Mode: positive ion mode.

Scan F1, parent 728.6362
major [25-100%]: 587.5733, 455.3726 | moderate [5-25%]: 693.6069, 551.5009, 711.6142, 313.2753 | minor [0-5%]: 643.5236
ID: Losses from the precursor: NH3 to 711.6142. Tentative formulas, best first: C43H86NO7+ (80% of fragment height). If right, neutral C43H85NO7, [M+H]+. Assuming C43H86NO7+: assigned ions: 711.6142 C43H83O7+, 693.6069 C43H81O6+, 587.5733 C40H75O2+, 551.5009 C35H67O4+, 455.3726 C27H51O5+, 313.2753 C19H37O3+. It comes off at 8.0 min.

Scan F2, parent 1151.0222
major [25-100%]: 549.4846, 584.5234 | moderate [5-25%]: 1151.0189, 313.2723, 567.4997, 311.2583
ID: Ion formula probably C70H136NO10+. Another ion of the same compound would help confirm this. Some main peaks are unassigned, so the spectrum may be mixed. It comes off at 7.5 min.

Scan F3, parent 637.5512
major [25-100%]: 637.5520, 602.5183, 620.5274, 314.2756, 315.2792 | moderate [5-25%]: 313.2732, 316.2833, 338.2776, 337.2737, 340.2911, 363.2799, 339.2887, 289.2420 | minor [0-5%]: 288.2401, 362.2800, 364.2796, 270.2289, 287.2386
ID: Losses from the precursor: NH3 to 620.5274, H2O + NH3 to 602.5183. It comes off at 7.6 min.

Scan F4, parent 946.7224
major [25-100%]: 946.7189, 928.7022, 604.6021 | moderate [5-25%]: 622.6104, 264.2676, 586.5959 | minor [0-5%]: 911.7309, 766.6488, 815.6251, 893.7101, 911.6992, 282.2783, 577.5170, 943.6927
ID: Composition C52H100NO13+; not identified further. It comes off at 7.7 min.
Annotated peaks: 946.7189: C52H100NO13+ (precursor); 622.6104: C40H80NO3+; 604.6021: C40H78NO2+; 586.5959: C40H76NO+; 264.2676: C18H34N+

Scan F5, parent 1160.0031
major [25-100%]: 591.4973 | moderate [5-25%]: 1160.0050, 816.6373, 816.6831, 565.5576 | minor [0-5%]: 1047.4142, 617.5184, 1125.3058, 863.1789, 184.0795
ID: Composition C70H136NaO10+; not identified further. Another ion of the same compound would help confirm this. It comes off at 7.9 min.

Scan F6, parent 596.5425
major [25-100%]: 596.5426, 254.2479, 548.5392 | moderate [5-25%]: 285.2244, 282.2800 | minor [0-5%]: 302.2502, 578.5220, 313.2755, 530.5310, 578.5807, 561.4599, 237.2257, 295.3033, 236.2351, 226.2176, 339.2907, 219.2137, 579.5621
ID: Losses from the precursor: CH4S to 548.5392. Tentative formulas, best first: C40H70NO2+ (63% of fragment height). It comes off at 8.4 min.

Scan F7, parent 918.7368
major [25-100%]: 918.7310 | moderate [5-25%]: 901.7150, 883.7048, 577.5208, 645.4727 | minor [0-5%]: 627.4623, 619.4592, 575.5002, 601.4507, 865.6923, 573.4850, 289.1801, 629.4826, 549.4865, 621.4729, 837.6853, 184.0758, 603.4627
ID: Losses from the precursor: NH3 to 901.7150, H2O + NH3 to 883.7048. It comes off at 8.3 min.

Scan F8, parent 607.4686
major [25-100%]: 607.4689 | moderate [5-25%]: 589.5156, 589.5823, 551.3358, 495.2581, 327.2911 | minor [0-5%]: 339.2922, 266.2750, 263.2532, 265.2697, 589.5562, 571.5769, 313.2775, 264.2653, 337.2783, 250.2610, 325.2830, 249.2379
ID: Composition C35H68KO5+; not identified further. Another ion of the same compound would help confirm this. It comes off at 7.9 min.

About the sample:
Organism: Mus musculus
Run details: method: QTOF positive mode; material: liver; genotype: wild type; medium: high fat diet for 10 weeks
Data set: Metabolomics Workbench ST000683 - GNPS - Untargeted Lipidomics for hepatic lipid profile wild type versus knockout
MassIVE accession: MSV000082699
